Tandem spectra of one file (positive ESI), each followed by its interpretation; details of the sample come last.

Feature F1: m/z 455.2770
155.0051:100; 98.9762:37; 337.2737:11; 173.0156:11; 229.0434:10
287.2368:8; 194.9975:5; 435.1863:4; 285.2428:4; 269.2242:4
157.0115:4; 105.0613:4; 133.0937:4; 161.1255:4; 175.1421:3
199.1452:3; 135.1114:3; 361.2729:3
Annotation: C21H44O8P+; most likely C21H43O8P as [M+H]+. No structure assigned. Class: Glycerophospholipids. This scan alone may not settle the call. (p = 0.89). Elutes at 7.3 min.
Annotated peaks: 285.2428: C17H33O3+; 287.2368: C20H31O+

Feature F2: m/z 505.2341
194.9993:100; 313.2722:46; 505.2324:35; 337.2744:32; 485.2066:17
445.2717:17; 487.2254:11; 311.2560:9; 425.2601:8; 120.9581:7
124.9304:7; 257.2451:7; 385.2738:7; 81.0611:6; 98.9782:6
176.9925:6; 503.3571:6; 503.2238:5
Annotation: A weak lead: LPA 22:6, C25H39O7P, [M+Na]+. This scan alone may not settle the call. (p = 0.51). Elutes at 7.3 min.
Annotated peaks: 176.9925: C3H7NaO5P+; 313.2722: C19H37O3+; 337.2744: C21H37O3+; 505.2324: C25H39NaO7P+ (precursor)

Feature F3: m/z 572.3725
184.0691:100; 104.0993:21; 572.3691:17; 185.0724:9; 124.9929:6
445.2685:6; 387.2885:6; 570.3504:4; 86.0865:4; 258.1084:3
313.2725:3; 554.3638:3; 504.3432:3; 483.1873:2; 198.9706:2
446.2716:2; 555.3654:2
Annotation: The ion is C30H55NO7P+. Elutes at 6.9 min.

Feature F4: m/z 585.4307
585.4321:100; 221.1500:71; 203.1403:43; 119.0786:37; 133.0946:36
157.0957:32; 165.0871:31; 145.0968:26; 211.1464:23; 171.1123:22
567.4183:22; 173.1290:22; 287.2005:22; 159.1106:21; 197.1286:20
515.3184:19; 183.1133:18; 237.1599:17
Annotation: C40H57O3+; most likely C40H56O3 as [M+H]+. No structure assigned. Much of the strong signal is not assigned to this ion. Elutes at 7.0 min.

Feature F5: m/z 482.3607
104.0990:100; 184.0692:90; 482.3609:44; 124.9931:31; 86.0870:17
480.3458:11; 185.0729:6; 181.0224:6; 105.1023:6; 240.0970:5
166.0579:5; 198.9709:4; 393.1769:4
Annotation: The ion is C24H53NO6P+. Much of the strong signal is not assigned to this ion. Elutes at 6.8 min.

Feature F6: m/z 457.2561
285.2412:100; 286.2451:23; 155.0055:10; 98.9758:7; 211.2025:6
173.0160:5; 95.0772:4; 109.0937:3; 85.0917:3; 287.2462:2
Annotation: Best ion formula, uncertain: C20H42O9P+. This ion alone may not settle the call. (p = 0.63). Elutes at 6.7 min.
Annotated peaks: 285.2412: C17H33O3+

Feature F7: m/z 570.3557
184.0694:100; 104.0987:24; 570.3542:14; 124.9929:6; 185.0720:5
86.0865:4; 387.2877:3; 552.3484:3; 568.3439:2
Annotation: The ion is C30H53NO7P+. Elutes at 6.7 min.

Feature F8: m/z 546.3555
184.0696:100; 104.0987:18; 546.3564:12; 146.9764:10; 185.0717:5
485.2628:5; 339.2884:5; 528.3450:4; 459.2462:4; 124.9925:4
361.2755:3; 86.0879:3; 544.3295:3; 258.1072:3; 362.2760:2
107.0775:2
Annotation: Best ion formula, uncertain: C28H53NO7P+. Elutes at 6.7 min.

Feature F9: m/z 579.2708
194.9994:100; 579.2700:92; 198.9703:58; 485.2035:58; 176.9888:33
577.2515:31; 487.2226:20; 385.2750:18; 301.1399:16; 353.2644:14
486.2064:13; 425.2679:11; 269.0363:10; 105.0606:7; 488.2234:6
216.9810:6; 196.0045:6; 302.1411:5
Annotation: A weak lead: LPG 22:6, C28H45O9P, [M+Na]+. This scan alone may not settle the call. (p = 0.64). Elutes at 7.2 min.
Annotated peaks: 353.2644: C19H38NaO4+; 385.2750: C25H37O3+; 579.2700: C28H45NaO9P+ (precursor)

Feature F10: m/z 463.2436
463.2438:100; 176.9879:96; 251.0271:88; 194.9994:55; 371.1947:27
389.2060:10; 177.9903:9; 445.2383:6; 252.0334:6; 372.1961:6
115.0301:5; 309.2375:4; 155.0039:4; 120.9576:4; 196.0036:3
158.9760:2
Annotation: The ion is C20H41NaO8P+. Elutes at 6.9 min.

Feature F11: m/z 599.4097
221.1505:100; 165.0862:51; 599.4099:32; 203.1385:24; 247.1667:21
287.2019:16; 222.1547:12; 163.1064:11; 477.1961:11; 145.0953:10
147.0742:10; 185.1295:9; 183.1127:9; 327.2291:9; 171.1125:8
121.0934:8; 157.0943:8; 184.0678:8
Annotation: Best ion formula, uncertain: C40H55O4+. This scan alone may not settle the call. Much of the strong signal is not assigned to this ion. Elutes at 6.7 min.

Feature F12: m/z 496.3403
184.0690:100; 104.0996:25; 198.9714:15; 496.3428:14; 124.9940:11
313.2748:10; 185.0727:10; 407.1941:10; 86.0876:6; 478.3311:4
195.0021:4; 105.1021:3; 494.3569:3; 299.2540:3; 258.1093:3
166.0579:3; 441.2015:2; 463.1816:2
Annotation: The ion is C24H51NO7P+. Elutes at 7.2 min.

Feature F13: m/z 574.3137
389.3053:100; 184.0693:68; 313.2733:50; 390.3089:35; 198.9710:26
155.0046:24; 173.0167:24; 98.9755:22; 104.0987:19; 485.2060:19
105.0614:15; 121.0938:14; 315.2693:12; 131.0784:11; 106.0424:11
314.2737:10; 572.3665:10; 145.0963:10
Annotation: Likely the lipid LPS 22:4 (C28H48NO9P, [M+H]+). Elutes at 7.1 min.

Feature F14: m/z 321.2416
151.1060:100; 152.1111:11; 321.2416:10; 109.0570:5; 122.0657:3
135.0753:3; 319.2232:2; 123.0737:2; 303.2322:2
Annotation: Best ion formula, uncertain: C20H33O3+. Much of the strong signal is not assigned to this ion. Elutes at 6.9 min.

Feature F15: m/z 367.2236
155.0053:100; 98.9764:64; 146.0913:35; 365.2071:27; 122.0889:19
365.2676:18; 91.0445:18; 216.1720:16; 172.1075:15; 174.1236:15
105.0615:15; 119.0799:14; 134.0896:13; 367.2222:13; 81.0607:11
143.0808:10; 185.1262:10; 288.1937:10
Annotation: Best ion formula, uncertain: C22H32NaO3+. This scan alone may not settle the call. Much of the strong signal is not assigned to this ion. Elutes at 7.0 min.

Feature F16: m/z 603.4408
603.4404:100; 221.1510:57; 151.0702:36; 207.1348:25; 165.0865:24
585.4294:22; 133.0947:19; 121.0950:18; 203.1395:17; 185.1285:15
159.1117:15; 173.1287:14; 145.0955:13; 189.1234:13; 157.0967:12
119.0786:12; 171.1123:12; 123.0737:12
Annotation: Best ion formula, uncertain: C40H59O4+. This ion alone may not settle the call. Much of the strong signal is not assigned to this ion. Elutes at 7.0 min.

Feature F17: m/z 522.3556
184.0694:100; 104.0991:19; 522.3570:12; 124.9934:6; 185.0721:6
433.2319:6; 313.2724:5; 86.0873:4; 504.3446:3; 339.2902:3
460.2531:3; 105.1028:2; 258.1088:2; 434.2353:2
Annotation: The ion is C26H53NO7P+. Elutes at 6.8 min.

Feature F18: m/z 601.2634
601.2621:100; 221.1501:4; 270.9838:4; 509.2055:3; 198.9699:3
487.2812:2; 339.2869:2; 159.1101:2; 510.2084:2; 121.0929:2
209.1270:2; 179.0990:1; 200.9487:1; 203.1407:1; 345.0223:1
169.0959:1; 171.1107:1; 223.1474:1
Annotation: Best ion formula, uncertain: C30H42NaO11+. This scan alone may not settle the call. Elutes at 7.3 min.

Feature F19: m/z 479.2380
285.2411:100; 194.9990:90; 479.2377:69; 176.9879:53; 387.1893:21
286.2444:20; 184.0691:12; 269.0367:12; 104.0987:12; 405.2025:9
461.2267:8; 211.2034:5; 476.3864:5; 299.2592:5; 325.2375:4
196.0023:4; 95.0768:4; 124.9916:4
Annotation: Likely the lipid LPG 14:0 (C20H41O9P, [M+Na]+). Elutes at 6.7 min.

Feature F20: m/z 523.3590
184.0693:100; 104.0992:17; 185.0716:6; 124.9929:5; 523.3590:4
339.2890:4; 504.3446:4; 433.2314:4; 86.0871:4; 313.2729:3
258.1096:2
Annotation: The ion is C26H53NO7P+. What was isolated is the M+1 isotope of that ion. Elutes at 6.8 min.

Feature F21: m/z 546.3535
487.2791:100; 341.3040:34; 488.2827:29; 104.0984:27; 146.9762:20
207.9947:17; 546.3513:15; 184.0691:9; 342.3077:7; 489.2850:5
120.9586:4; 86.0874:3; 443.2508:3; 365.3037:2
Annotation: A weak lead: LPC 18:0, C26H54NO7P, [M+Na]+. (p = 0.69). Elutes at 7.2 min.
Annotated peaks: 341.3040: C21H41O3+; 487.2791: C23H45NaO7P+ loss of C3H9N; 546.3513: C26H54NNaO7P+ (precursor)

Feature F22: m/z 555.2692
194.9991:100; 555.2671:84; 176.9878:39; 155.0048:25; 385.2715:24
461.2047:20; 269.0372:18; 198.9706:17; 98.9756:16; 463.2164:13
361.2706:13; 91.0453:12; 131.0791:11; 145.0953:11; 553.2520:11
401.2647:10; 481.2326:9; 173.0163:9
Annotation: Likely the lipid LPG 20:4 (C26H45O9P, [M+Na]+). (p = 0.83). Elutes at 7.2 min.
Annotated peaks: 361.2706: C21H38NaO3+; 555.2671: C26H45NaO9P+ (precursor)

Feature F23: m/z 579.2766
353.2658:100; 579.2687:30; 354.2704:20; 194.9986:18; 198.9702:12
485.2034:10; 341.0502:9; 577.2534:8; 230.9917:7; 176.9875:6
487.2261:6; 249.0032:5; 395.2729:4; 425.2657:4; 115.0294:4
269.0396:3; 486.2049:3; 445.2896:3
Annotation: Likely the lipid SQMG 16:0 (C25H48O11S, [M+Na]+). (p = 0.70). Elutes at 7.3 min.
Annotated peaks: 176.9875: CH5O10+; 341.0502: C9H18NaO10S+; 353.2658: C19H38NaO4+

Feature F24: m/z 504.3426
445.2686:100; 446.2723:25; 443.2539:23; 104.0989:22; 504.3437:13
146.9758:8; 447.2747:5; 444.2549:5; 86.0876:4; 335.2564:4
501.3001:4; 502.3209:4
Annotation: A weak lead: LPC O-16:0, C24H52NO6P, [M+Na]+. (p = 0.61). Elutes at 6.8 min.
Annotated peaks: 445.2686: C21H43NaO6P+ loss of C3H9N; 504.3437: C24H52NNaO6P+ (precursor)

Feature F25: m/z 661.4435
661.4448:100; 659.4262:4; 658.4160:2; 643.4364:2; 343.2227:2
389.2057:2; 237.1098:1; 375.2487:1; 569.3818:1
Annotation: Best ion formula, uncertain: C40H62NaO6+. This scan alone may not settle the call. Elutes at 7.0 min.

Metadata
Source: Kyphosus vaigiensis
MS platform: maXis
Study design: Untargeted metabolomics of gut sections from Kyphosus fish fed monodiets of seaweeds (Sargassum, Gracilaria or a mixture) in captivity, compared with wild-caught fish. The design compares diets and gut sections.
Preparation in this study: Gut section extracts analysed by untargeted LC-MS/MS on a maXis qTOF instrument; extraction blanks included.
Setting: farmed
Material: hindgut
Treatment: Sargassum diet
Dataset: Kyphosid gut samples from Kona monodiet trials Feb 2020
Tags: fish, seaweed, digestion, metabolomics
Repository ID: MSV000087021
